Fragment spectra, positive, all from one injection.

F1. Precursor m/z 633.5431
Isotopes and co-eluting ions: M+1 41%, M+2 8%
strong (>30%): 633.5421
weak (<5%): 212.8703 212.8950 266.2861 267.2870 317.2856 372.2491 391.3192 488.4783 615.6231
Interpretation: No annotation. Eluted at 7.7 min. Collision energy 30.

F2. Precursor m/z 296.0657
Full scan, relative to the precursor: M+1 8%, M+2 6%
strong (>30%): 104.1070 [C5H14NO+ choline] 236.9924 [C5H11KO6P+] 296.0658 [C8H20KNO6P+ precursor]
medium (5-30%): 86.0964 [C5H12N+]
weak (<5%): 160.0344 236.9651
Interpretation: [M+K]+ of C8H20NO6P, probably Glycero-3-phosphocholine, C[N+](C)(C)CCOP(=O)([O-])OCC(O)CO. Eluted at 0.4 min. Collision energy 30.
Possible structures for C8H20NO6P [M+K]+ (probability): Glycero-3-phosphocholine, C[N+](C)(C)CCOP(=O)([O-])OCC(O)CO 0.87; none of these 0.13

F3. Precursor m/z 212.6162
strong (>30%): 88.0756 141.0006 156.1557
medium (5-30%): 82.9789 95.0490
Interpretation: No confident match or formula. The spectrum may be mixed. Eluted at 5.5 min. Collision energy 30.

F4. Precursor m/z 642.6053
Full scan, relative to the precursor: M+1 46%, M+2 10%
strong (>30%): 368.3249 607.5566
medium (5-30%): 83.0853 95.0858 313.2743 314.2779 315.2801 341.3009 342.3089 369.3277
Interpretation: Small ions: 95.0858 C7H11+, 83.0853 C6H11+. Eluted at 7.4 min. Collision energy 30.

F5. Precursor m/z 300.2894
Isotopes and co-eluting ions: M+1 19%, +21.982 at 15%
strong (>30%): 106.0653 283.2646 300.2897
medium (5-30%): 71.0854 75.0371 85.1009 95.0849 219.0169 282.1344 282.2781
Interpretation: Composition C18H38NO2+; not identified further. Eluted at 2.1 min. Collision energy 30.

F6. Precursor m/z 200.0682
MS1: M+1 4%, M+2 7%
strong (>30%): 140.9944 [C4H6KO3+] 200.0690 [C7H15KNO3+ precursor]
medium (5-30%): 182.0635
weak (<5%): 95.0492 125.0078 158.0271 182.1347
Interpretation: [M+K]+ of C7H15NO3, probably Carnitine, C[N+](C)(C)CC(O)CC(=O)O. This ion alone may not settle the call. Eluted at 0.4 min. Collision energy 30.

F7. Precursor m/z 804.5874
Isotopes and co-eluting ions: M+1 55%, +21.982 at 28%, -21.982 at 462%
strong (>30%): 120.9660 164.0081 [C2H8NNaO4P+] 761.5448 [C43H79NaO7P+] 804.5865 [C45H84NNaO7P+ precursor]
medium (5-30%): 81.0698 [C6H9+] 95.0855 [C7H11+] 184.0732 307.2995 [C21H39O+] 493.2691 [C25H43NaO6P+] 663.5666 [C43H76NaO3+]
Interpretation: Ion formula probably C45H84NNaO7P+. Class: Glycerophospholipids. Eluted at 6.9 min. Collision energy 30.

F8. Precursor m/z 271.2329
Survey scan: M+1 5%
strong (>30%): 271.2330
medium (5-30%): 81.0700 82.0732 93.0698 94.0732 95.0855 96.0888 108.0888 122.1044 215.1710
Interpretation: Losses from the precursor: C4H8 to 215.1710. Eluted at 7.8 min. Collision energy 30.

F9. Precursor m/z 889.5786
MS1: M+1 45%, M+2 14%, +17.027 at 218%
strong (>30%): 341.3046 [C21H41O3+] 629.5494 [C41H73O4+]
medium (5-30%): 71.0855 [C5H11+] 79.0542 [C6H7+] 81.0698 [C6H9+] 85.1011 [C6H13+] 93.0698 [C7H9+] 95.0854 [C7H11+] 109.1011 [C8H13+] 121.1011 [C9H13+]
Interpretation: A weak lead: PI 38:3, C47H85O13P, [M+H]+. Eluted at 5.3 min. Collision energy 30.

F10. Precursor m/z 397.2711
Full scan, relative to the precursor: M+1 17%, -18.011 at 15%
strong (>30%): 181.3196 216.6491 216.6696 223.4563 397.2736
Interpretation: Composition C21H42KO4+; not identified further. This ion alone may not settle the call. Eluted at 3.2 min. Collision energy 30.

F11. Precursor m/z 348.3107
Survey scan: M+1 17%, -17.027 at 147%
strong (>30%): 71.0856 [C5H11+] 95.0855 [C7H11+] 136.0620 239.2364 [C16H31O+] 313.2740 [C19H37O3+]
medium (5-30%): 81.0698 [C6H9+] 83.0852 [C6H11+] 85.1012 [C6H13+] 109.1011 [C8H13+] 219.0184
Interpretation: Likely the lipid MG 16:0 (C19H38O4, [M+NH4]+). Eluted at 2.5 min. Collision energy 30.

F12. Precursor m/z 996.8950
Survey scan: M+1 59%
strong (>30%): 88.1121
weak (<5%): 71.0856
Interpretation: Ion formula probably C64H118NO6+. Eluted at 10.5 min. Collision energy 30.

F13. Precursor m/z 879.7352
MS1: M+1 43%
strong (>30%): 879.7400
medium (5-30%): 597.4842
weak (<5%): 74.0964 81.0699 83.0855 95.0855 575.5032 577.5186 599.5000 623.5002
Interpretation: Small ions: 95.0855 C7H11+, 83.0855 C6H11+, 81.0699 C6H9+, 74.0964 C4H12N+. Eluted at 10.3 min. Collision energy 30.

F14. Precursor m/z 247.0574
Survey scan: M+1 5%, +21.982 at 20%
strong (>30%): 98.9842 [H4O4P+] 173.0209 [C3H10O6P+]
medium (5-30%): 247.0578 [C6H16O8P+ precursor]
weak (<5%): 75.0440 116.9947 124.0869 155.0100
Interpretation: [M+H]+ of C6H15O8P, probably glycero-3-phospho-(1'-glycerol), O=P(O)(OCC(O)CO)OCC(O)CO. Eluted at 0.4 min. Collision energy 30.
Possible structures for C6H15O8P [M+H]+ (probability): glycero-3-phospho-(1'-glycerol), O=P(O)(OCC(O)CO)OCC(O)CO 0.72; O=P(O)(OCC(O)CO)OC(CO)CO 0.04; none of these 0.24

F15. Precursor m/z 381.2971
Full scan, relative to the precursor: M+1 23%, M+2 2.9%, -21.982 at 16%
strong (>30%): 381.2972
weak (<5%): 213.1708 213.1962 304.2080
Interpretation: Composition C21H42NaO4+; not identified further. This ion alone may not settle the call. Eluted at 3.2 min. Collision energy 30.

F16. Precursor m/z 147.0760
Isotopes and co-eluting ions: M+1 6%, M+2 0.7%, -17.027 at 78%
strong (>30%): 84.0445 [C4H6NO+] 130.0496 [C5H8NO3+]
medium (5-30%): 71.4019 80.4204 92.4960 122.2545
Interpretation: [M+H]+ of C5H10N2O3, probably Glutamine, NC(=O)CCC(N)C(=O)O. Eluted at 0.4 min. Collision energy 30.
Possible structures for C5H10N2O3 [M+H]+ (probability): Glutamine, NC(=O)CCC(N)C(=O)O 0.89; none of these 0.11

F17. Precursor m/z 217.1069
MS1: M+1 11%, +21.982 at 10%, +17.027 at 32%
strong (>30%): 111.0440 [C6H7O2+] 155.0701 [C8H11O3+] 173.0808 [C8H13O4+] 217.1070 [C10H17O5+ precursor]
medium (5-30%): 89.0597 [C4H9O2+] 101.0597 [C5H9O2+] 129.0545 [C6H9O3+] 142.9957 143.9993 161.0258
Interpretation: [M+H]+ of C10H16O5; best candidate, uncertain: Lactone G (AA-DEG), O=C1CCCCC(=O)OCCOCCO1. Eluted at 0.5 min. Collision energy 30.
Possible structures for C10H16O5 [M+H]+ (probability): Lactone G (AA-DEG), O=C1CCCCC(=O)OCCOCCO1 0.60; none of these 0.40

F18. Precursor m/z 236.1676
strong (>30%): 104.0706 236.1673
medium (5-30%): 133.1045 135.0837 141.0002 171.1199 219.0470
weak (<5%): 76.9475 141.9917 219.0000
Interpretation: Small ions: 104.0706 C4H10NO2+. Ranked ion formulas (unconfirmed): C11H26NO2S+ (62% of fragment height). The spectrum may be mixed. Eluted at 2.9 min. Collision energy 30.

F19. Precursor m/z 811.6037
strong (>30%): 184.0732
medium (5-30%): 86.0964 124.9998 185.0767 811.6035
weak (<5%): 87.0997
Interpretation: Likely the lipid PC 38:4 (C46H84NO8P, [M+H]+). The selected precursor is its M+1 isotope peak. Eluted at 5.6 min. Collision energy 30.

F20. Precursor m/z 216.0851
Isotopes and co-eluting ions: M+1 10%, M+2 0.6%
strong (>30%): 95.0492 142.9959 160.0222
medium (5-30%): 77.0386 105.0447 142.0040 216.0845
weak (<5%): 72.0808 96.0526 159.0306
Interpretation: Losses from the precursor: C4H8 to 160.0222. Small ions: 105.0447 C6H5N2+, 95.0492 C6H7O+, 77.0386 C6H5+. Eluted at 2.8 min. Collision energy 30.

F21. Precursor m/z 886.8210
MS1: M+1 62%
strong (>30%): 71.0856 [C5H11+] 85.1011 [C6H13+] 537.5235 [C35H69O3+] 613.5543 [C41H73O3+] 627.5349
medium (5-30%): 81.0698 [C6H9+] 83.0855 [C6H11+] 95.0854 [C7H11+] 535.5080 [C35H67O3+] 563.5394 [C37H71O3+]
Interpretation: C57H108NO5+; most likely C57H104O5 as [M+NH4]+. No structure assigned. Eluted at 11.1 min. Collision energy 30.

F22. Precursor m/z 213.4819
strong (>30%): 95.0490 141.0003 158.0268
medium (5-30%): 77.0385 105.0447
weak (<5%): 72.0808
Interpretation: Not annotated. Eluted at 0.7 min. Collision energy 30.

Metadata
Organism: Homo sapiens
Mass spectrometer: Thermo Q Exactive HF hybrid Orbitrap
Study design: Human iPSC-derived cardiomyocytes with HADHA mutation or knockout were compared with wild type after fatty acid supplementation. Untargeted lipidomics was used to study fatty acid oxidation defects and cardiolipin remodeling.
This injection: genotype: HADHA mutant; mass range: lowmz; material: iPSC-derived cardiomyocytes; method: reversed phase C18, positive mode; time: 12 days; treatment: fatty acid supplementation
Project: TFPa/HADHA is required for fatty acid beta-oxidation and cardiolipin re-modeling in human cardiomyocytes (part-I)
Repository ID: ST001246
